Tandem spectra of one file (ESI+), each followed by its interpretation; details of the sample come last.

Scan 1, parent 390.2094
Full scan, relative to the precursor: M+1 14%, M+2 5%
{70.065=100[C4H8N+] 84.081=29[C5H10N+] 95.060=12[C5H7N2+] 106.050=11[C3H8NO3+] 112.087=16[C5H10N3+] 113.070=10[C5H9N2O+] 115.087=26[C5H11N2O+] 169.109=13 211.119=39[C9H15N4O2+] 249.750=9 255.812=10 301.852=9 302.146=22[C11H20N5O5+] 390.211=30[C14H28N7O6+ precursor]}
-> Likely formula C14H27N7O6 ([M+H]+, ion C14H28N7O6+). Eluted at 15.0 min. Collision energy 50.

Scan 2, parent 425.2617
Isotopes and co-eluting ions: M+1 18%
{70.065=100[C4H8N+] 86.096=21[C5H12N+] 110.071=70[C5H8N3+] 112.087=21[C5H10N3+] 156.077=36[C6H10N3O2+] 193.940=16 271.177=27[C12H23N4O3+] 288.202=45[C12H26N5O3+] 425.266=18[C18H33N8O4+ precursor]}
-> Tentatively CCC(C)C(NC(=O)C(N)CCCN=C(N)N)C(=O)NC(Cc1cnc[nH]1)C(=O)O or a related isomer (C18H32N8O4, [M+H]+). Likely class: Polypeptides. Eluted at 15.0 min. Collision energy 50.

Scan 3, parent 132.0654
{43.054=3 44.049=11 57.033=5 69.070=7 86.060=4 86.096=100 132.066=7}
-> Composition C5H10NO3+; not identified further. Much of the strong signal is not assigned to this ion. The spectrum may be mixed. Eluted at 15.0 min. Collision energy 50.

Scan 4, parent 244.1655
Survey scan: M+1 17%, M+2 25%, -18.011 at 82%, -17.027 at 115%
{58.035=9 70.065=100[C4H8N+] 84.081=46[C5H10N+] 99.100=7 130.087=11[C6H12NO2+] 147.114=8}
-> Tentatively Lysylproline, NCCCCC(N)C(=O)N1CCCC1C(=O)O or a related isomer (C11H21N3O3, [M+H]+). Eluted at 15.0 min. Collision energy 50.
Chance of each structure for C11H21N3O3 [M+H]+: Lysylproline, NCCCCC(N)C(=O)N1CCCC1C(=O)O, p=16%; prolyllysine, NCCCCC(NC(=O)C1CCCN1)C(=O)O, p=14%; something else, p=70%

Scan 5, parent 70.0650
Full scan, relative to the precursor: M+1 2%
{41.038=1[C3H5+] 43.054=1[C3H7+] 68.049=1 70.065=100[C4H8N+ precursor]}
-> Composition C4H8N+; not identified further. May be an in-source fragment. Eluted at 15.0 min. Collision energy 50.

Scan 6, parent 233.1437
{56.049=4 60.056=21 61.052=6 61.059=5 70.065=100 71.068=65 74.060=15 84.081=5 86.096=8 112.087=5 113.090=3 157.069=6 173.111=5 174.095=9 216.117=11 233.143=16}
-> Tentatively Arginylglycine, N=C(N)NCCCC(N)C(=O)NCC(=O)O or a related isomer (C8H17N5O3, [M+H]+). What was isolated is the M+1 isotope of that ion. Eluted at 15.0 min. Collision energy 50.

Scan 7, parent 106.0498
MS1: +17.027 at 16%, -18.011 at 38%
{42.034=10[C2H4N+] 43.758=9 60.044=100[C2H6NO+] 61.966=9}
-> Likely formula C3H7NO3 ([M+H]+, ion C3H8NO3+). Eluted at 15.0 min. Collision energy 50.
Chance of each structure for C3H7NO3 [M+H]+: SERINE, NC(CO)C(=O)O, p=5%; 2-amino-2-hydroxypropanoic acid, CC(N)(O)C(=O)O, p=4%; Hydroxyalanine, CC(NO)C(=O)O, p=3%; something else, p=88%

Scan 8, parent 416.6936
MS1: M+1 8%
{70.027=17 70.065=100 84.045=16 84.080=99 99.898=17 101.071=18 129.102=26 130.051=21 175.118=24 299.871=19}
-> By mass alone: 129.102 C6H13N2O+, 101.071 C4H9N2O+, 84.080 C5H10N+, 84.045 C4H6NO+, 70.065 C4H8N+. Commonly read as 84.080 (lysine or pipecolate immonium), 84.045 (glutamate or glutamine fragment), 70.065 (proline immonium), though other structures fit. Eluted at 15.0 min. Collision energy 50.

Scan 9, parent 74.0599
{46.065=9[C2H8N+] 53.421=5 53.558=5 56.049=82[C3H6N+] 57.033=39[C3H5O+] 63.125=5 74.060=100[C3H8NO+ precursor]}
-> Likely formula C3H7NO ([M+H]+, ion C3H8NO+). Eluted at 15.0 min. Collision energy 50.
Chance of each structure for C3H7NO [M+H]+: Aminoacetone, CC(=O)CN, p=39%; Propanamide, CCC(N)=O, p=9%; 2-aminoprop-2-en-1-ol, C=C(N)CO, p=3%; something else, p=49%

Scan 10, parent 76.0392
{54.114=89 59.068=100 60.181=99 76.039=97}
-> Tentative composition C2H6NO2+. A better scan would help confirm this. Much of the strong signal is not assigned to this ion. Eluted at 15.0 min. Collision energy 50.

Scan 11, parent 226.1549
{58.065=26[C3H8N+] 70.065=100[C4H8N+] 73.948=30 125.071=79[C6H9N2O+] 209.129=91}
-> Likely formula C11H19N3O2 ([M+H]+, ion C11H20N3O2+). The spectrum may be mixed. Eluted at 15.0 min. Collision energy 50.

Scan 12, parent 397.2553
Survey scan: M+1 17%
{83.060=4[C4H7N2+] 84.081=50[C5H10N+] 86.096=14[C5H12N+] 95.060=6[C5H7N2+] 110.071=100[C5H8N3+] 129.102=39[C6H13N2O+] 156.077=94[C6H10N3O2+] 231.125=6 284.172=4[C12H22N5O3+]}
-> Tentatively CC(C)CC(NC(=O)C(Cc1cnc[nH]1)NC(=O)C(N)CCCCN)C(=O)O or a related isomer (C18H32N6O4, [M+H]+). Likely class: Polypeptides. Eluted at 15.0 min. Collision energy 50.

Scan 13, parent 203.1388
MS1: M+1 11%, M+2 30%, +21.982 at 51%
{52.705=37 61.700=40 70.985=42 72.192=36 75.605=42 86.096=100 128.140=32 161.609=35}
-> Likely formula C9H18N2O3 ([M+H]+, ion C9H19N2O3+). Much of the strong signal is not assigned to this ion. Eluted at 15.0 min. Collision energy 50.

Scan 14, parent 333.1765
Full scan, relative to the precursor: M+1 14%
{58.065=11[C3H8N+] 84.081=100[C5H10N+] 85.879=3 91.054=25[C7H7+] 92.058=10 101.107=4 129.103=12[C6H13N2O+] 201.189=3 241.272=6 283.979=3}
-> Likely formula C13H24N4O6 ([M+H]+, ion C13H25N4O6+). Eluted at 15.0 min. Collision energy 50.

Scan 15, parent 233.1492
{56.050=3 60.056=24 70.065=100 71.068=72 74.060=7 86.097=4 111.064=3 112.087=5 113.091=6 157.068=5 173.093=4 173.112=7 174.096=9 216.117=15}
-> Likely formula C10H20N2O4 ([M+H]+, ion C10H21N2O4+). The spectrum may be mixed. Eluted at 15.0 min. Collision energy 50.

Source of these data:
Acquired on: Thermo Orbitrap Exploris 240
Run type: pooled QC
This injection: material: Bacterial cells
Study: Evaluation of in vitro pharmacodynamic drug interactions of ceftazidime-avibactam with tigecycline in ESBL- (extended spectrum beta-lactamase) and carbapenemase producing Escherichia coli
